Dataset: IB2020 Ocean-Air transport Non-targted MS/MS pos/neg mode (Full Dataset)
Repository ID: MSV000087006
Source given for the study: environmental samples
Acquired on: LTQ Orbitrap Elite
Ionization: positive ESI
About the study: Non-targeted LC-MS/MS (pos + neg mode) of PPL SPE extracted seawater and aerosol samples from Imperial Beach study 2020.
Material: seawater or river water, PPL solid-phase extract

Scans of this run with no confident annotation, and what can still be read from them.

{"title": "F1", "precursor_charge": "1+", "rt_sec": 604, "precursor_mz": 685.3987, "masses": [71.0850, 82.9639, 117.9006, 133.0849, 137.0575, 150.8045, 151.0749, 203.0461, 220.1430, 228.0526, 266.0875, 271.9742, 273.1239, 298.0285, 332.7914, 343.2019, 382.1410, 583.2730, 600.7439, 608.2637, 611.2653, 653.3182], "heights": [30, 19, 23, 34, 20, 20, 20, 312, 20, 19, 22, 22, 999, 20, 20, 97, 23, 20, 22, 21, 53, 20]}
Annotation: C36H63O8P2+; most likely C18H31O4P as [2M+H]+. No structure assigned. This ion alone may not settle the call.
Assigned peaks: 343.2019 = C18H32O4P+ | 273.1239 = C13H22O4P+ | 203.0461 = C8H12O4P+

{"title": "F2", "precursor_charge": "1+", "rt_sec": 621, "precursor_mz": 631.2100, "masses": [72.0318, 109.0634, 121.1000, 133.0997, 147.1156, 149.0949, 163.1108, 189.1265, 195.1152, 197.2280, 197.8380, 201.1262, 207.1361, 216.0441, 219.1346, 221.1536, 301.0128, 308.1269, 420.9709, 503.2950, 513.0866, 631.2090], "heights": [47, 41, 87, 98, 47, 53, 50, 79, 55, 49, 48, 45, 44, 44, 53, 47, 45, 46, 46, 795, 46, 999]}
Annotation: By mass alone: 163.1108 C11H15O+, 149.0949 C10H13O+.

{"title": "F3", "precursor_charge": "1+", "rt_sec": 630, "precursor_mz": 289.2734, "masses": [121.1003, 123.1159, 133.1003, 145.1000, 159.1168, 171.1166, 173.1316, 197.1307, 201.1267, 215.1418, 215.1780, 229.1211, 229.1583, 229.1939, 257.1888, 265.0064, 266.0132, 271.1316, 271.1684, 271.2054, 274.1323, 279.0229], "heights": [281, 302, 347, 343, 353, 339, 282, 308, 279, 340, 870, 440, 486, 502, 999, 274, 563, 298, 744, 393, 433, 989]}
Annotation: Tentative composition C17H37O3+. This spectrum alone may not be enough to confirm it.

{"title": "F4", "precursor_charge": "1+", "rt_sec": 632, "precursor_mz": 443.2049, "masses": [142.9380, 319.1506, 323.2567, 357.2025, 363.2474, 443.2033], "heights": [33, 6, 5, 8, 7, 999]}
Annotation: Mass differences fit SO3 to 363.2474, C3H2O3 to 357.2025.

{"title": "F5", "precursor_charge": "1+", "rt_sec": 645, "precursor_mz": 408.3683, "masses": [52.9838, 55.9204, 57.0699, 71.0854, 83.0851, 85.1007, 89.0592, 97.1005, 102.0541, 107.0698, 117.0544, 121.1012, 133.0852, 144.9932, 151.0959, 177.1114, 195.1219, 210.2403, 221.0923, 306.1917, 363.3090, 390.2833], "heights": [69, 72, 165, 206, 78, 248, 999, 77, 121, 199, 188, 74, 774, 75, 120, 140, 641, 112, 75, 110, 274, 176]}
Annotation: [M+NH4]+ of C22H46O5; a weak lead is 2-[2-[2-(2-tetradecoxyethoxy)ethoxy]ethoxy]ethanol, CCCCCCCCCCCCCCOCCOCCOCCOCCO or something close to it. Class: Organooxygen compounds.
Chance of each structure for C22H46O5 [M+NH4]+: 0.67 2-[2-[2-(2-tetradecoxyethoxy)ethoxy]ethoxy]ethanol, CCCCCCCCCCCCCCOCCOCCOCCOCCO | 0.33 other
Assigned peaks: 363.3090 = C20H43O5+ (C2H7N lost) | 195.1219 = C8H19O5+ | 151.0959 = C6H15O4+ | 121.1012 = C9H13+ | 117.0544 = C5H9O3+ | 107.0698 = C4H11O3+ | 97.1005 = C7H13+ | 85.1007 = C6H13+ | 83.0851 = C6H11+ | 71.0854 = C5H11+ | 57.0699 = C4H9+

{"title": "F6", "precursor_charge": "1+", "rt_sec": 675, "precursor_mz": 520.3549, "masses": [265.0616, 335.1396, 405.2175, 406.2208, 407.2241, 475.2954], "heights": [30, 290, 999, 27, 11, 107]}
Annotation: Mass differences fit C2H7N to 475.2954. Tentative formulas, best first: C30H51NO4P+ 0.74. If right, neutral C30H50NO4P, [M+H]+. Under C30H51NO4P+: fragments: 475.2954 C28H44O4P+, 405.2175 C23H34O4P+, 335.1396 C18H24O4P+.

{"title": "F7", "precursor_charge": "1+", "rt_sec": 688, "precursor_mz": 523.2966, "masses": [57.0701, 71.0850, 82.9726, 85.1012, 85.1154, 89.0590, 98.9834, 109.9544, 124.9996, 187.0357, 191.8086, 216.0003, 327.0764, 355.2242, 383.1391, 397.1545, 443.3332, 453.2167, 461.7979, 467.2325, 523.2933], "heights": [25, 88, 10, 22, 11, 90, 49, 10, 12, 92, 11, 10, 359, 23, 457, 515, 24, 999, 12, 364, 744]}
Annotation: Tentative composition C32H44O4P+.
Chance of each structure for C32H43O4P [M+H]+: 0.12 CCC(C)(C)c1ccc(OP(=O)(Oc2ccc(C(C)(C)C)cc2)Oc2ccc(C(C)(C)CC)cc2)cc1 (in silico) | 0.88 other
Assigned peaks: 523.2933 = C32H44O4P+ precursor | 467.2325 = C28H36O4P+ (C4H8 lost) | 453.2167 = C27H34O4P+ (C5H10 lost) | 397.1545 = C23H26O4P+ | 383.1391 = C22H24O4P+ | 327.0764 = C18H16O4P+ | 98.9834 = H4O4P+ | 71.0850 = C5H11+

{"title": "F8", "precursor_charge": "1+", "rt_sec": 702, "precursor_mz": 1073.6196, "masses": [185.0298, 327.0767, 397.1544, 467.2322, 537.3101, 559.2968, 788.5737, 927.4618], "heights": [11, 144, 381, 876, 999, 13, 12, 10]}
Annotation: Tentative composition C66H91O8P2+. This ion alone may not settle the call.
Assigned peaks: 467.2322 = C28H36O4P+ | 397.1544 = C23H26O4P+ | 327.0767 = C18H16O4P+

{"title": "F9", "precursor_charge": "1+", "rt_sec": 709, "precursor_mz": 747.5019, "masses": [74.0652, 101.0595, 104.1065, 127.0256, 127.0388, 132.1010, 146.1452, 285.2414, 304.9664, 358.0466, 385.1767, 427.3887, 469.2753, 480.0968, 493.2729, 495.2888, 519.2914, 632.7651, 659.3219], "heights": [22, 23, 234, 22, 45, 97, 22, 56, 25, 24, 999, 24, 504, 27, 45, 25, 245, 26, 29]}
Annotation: By mass alone: 132.1010 C6H14NO2+, 104.1065 C5H14NO+.

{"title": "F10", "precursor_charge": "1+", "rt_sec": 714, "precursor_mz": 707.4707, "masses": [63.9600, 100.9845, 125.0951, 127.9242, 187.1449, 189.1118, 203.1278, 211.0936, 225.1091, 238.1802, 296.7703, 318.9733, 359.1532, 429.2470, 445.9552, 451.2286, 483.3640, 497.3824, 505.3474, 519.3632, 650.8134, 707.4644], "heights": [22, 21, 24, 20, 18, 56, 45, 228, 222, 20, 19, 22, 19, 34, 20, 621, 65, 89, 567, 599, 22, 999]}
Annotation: Tentative composition C38H68NaO10+.
Assigned peaks: 707.4644 = C38H68NaO10+ precursor | 519.3632 = C29H52NaO6+ | 505.3474 = C28H50NaO6+ | 497.3824 = C29H53O6+ | 483.3640 = C26H52NaO6+ | 451.2286 = C22H36NaO8+ | 429.2470 = C22H37O8+ | 225.1091 = C10H18NaO4+ | 211.0936 = C9H16NaO4+ | 203.1278 = C10H19O4+ | 189.1118 = C9H17O4+

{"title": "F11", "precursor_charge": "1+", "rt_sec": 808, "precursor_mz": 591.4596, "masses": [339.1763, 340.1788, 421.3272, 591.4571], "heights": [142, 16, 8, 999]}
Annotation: Tentative composition C34H64NaO6+.
Assigned peaks: 591.4571 = C34H64NaO6+ precursor | 421.3272 = C24H46NaO4+ | 339.1763 = C16H28NaO6+

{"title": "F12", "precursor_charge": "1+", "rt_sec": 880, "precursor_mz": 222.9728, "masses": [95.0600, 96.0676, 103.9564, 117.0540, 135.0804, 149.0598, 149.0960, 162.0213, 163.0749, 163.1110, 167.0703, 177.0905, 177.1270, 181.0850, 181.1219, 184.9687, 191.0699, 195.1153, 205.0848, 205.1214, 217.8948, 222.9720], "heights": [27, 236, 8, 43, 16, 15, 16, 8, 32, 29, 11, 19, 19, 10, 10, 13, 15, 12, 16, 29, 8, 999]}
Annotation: Not annotated.

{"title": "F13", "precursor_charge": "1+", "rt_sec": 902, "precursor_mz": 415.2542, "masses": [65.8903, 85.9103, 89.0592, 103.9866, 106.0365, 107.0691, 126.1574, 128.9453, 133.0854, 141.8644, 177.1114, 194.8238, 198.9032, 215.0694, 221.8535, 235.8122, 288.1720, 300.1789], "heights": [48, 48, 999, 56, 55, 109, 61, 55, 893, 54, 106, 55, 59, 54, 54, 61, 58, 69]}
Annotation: By mass alone: 133.0854 C6H13O3+, 89.0592 C4H9O2+. Tentative formulas, best first: C18H39O10+ 0.22.

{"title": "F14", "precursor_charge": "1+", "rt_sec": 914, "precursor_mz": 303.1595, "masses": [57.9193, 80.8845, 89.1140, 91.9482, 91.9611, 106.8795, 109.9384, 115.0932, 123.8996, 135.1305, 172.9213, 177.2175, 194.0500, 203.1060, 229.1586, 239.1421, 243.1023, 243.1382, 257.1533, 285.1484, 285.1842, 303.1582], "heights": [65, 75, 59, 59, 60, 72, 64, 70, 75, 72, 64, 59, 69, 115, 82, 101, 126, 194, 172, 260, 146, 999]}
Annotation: Tentative composition C18H23O4+. A better scan would help confirm this.
